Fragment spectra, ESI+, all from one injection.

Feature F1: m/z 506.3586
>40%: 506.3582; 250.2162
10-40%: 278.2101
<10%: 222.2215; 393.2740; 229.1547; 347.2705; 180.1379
Candidate ion formulas, none certain: C28H48N3O5+ 0.31. Retention time: 272 s.

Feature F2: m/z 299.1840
>40%: 281.1746 [C16H25O4+ loss of H2O]; 235.1691 [C15H23O2+ loss of CH2O2 + H2O]; 221.1536 [C14H21O2+ loss of C2H6O3]; 193.1585 [C13H21O+]; 85.0648 [C5H9O+]; 197.1169 [C11H17O3+]; 165.0909 [C10H13O2+]
10-40%: 203.1431 [C14H19O+ loss of C2H8O4]; 151.0753 [C9H11O2+]; 249.1481 [C15H21O3+ loss of CH6O2]; 175.1484 [C13H19+]; 137.0959 [C9H13O+]; 151.1114 [C10H15O+]; 299.1838 [C16H27O5+ (precursor)]; 119.0857 [C9H11+]; 281.2300
<10%: 95.0852 [C7H11+]; 109.1011 [C8H13+]; 97.0647 [C6H9O+]; 133.1009 [C10H13+]; 179.1059 [C11H15O2+]; 81.0700 [C6H9+]; 93.0699 [C7H9+]; 263.1640 [C16H23O3+ loss of 2 H2O]; 165.1640 [C12H21+]; 221.1174 [C13H17O3+ loss of C3H10O2]; 105.0698 [C8H9+]; 107.0853 [C8H11+]; 123.0441 [C7H7O2+]; 207.1377 [C13H19O2+ loss of C3H8O3]; 123.0804 [C8H11O+]; 129.0909 [C7H13O2+]; 123.1166 [C9H15+]; 169.0860 [C9H13O3+]; 79.0543 [C6H7+]; 121.1012 [C9H13+]
Ion formula probably C16H27O5+. Retention time: 277 s.

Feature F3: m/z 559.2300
>40%: 424.1936 [C25H30NO3S+]
10-40%: 190.0318 [C10H8NOS+]; 201.0902 [C13H13O2+]; 272.1759 [C18H24O2+•]
<10%: 137.0047 [C7H5OS+]; 120.0445; 288.1964; 424.2518
Ion formula probably C29H39N2O5S2+. Retention time: 279 s.

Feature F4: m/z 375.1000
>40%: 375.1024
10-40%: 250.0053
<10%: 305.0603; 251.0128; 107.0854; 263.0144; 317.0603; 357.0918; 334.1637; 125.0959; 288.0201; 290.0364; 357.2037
By mass alone: 107.0854 C8H11+. Candidate ion formulas, none certain: C21H16ClN4O+ 0.37. Retention time: 282 s.

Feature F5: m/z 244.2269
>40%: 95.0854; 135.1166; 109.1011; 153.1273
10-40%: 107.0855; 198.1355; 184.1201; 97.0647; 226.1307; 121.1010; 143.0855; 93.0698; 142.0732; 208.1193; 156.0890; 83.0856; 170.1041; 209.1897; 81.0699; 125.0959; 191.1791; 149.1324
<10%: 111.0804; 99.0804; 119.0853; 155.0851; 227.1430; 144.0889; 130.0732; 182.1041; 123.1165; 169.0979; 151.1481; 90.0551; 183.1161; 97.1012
Precursor loses H2O + NH3 to 209.1897. By mass alone: 99.0804 C6H11O+, 83.0856 C6H11+. Retention time: 279 s.

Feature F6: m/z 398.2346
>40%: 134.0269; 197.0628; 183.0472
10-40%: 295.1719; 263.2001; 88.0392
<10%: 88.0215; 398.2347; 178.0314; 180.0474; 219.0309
Candidate ion formulas, none certain: C21H36NO4S+ 0.62. Top candidate: [M+H]+ of C21H35NO4S. If C21H36NO4S+: fragment formulas: 295.1719 C17H27O2S+, 263.2001 C17H27O2+, 197.0628 C10H13O2S+, 183.0472 C9H11O2S+, 180.0474 C9H10NOS+, 178.0314 C9H8NOS+, 134.0269 C4H8NO2S+, 88.0392 C3H6NO2+, 88.0215 C3H6NS+. Retention time: 267 s.

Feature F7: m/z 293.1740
>40%: 225.1272 [C16H17O+ loss of CH8O3]; 197.1322 [C15H17+ loss of C2H8O4]; 183.1165 [C14H15+]; 99.0803 [C6H11O+]; 207.1166 [C16H15+ loss of CH10O4]
10-40%: 169.1010; 127.0751 [C7H11O2+]; 141.0697 [C11H9+]; 155.0853 [C12H11+]; 129.0696 [C10H9+]; 181.1010 [C14H13+]; 143.0854 [C11H11+]; 165.0694
<10%: 131.0853 [C10H11+]; 275.1636 [C17H23O3+ loss of H2O]; 243.1372 [C16H19O2+ loss of CH6O2]; 179.0851 [C14H11+]; 159.0805 [C11H11O+]; 157.1012 [C12H13+]; 117.0696 [C9H9+]; 197.0959 [C14H13O+ loss of C3H12O3]; 168.0931; 215.1426 [C15H19O+ loss of C2H6O3]; 161.0957 [C11H13O+]; 183.0802; 91.0540 [C7H7+]; 293.1735 [C17H25O4+ (precursor)]; 81.0699 [C6H9+]; 199.1111 [C14H15O+ loss of C3H10O3]; 167.0850; 178.0771; 185.0960
Likely formula C17H24O4 ([M+H]+, ion C17H25O4+). Retention time: 277 s.

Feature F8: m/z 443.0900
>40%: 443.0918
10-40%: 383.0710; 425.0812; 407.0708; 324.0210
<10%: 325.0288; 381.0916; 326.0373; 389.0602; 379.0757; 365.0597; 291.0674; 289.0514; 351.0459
Candidate ion formulas, none certain: C24H16ClN4O3+ 0.15. Retention time: 279 s.

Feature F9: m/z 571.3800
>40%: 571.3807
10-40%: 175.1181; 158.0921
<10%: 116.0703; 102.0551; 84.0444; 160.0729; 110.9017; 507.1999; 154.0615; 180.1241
By mass alone: 158.0921 C6H12N3O2+, 116.0703 C5H10NO2+, 102.0551 C4H8NO2+, 84.0444 C4H6NO+. Commonly read as 84.0444 (glutamate or glutamine fragment), though other structures fit. Retention time: 278 s.

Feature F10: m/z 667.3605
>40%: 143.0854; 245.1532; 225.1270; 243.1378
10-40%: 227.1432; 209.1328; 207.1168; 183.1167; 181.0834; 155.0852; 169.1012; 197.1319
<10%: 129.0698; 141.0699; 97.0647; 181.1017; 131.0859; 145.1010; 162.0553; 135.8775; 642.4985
By mass alone: 169.1012 C13H13+, 155.0852 C12H11+, 143.0854 C11H11+, 141.0699 C11H9+, 129.0698 C10H9+. Retention time: 272 s.

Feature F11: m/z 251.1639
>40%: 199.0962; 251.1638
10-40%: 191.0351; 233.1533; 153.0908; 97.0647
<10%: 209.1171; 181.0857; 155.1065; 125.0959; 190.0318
Composition C15H23O3+; not identified further. Retention time: 279 s.

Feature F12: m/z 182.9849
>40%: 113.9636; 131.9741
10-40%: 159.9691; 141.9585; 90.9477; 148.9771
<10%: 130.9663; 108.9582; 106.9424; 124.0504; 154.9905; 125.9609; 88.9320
Likely inorganic or metal-containing ion. Retention time: 273 s.

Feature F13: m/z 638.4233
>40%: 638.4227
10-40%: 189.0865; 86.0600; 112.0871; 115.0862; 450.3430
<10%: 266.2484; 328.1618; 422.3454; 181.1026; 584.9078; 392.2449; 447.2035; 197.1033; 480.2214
By mass alone: 115.0862 C5H11N2O+, 86.0600 C4H8NO+. Retention time: 280 s.

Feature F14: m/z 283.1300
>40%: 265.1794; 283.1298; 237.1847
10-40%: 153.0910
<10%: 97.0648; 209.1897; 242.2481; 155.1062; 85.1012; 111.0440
Composition C16H20NaO3+; not identified further. This ion alone may not settle the call. Much of the strong signal is not assigned to this ion. Retention time: 276 s.

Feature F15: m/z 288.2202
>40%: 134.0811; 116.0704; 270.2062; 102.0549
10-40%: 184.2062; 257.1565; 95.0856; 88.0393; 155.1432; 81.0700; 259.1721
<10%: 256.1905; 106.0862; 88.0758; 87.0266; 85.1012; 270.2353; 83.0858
By mass alone: 95.0856 C7H11+, 88.0758 C4H10NO+, 88.0393 C3H6NO2+, 85.1012 C6H13+, 81.0700 C6H9+. Retention time: 272 s.

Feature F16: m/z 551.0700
>40%: 236.9980 [C5H10BrN4O2+]; 190.0313 [C10H8NOS+]; 380.0624
10-40%: 180.0474 [C9H10NOS+]; 203.0362; 178.0318 [C9H8NOS+]; 416.0391 [C14H19BrN5O3S+]
<10%: 239.0130
[M+H]+ of C21H23BrN6O5S; best candidate, uncertain: NS(=O)(=O)OCC1CC(Nc2ncncc2C(=O)c2ccn(Cc3cccc(Br)c3)n2)CC1O. Retention time: 270 s.

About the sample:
Species: Pseudomonas
Mass spectrometer: Q Exactive
Fraction: 11
Dataset: Fractions Pseudomonas
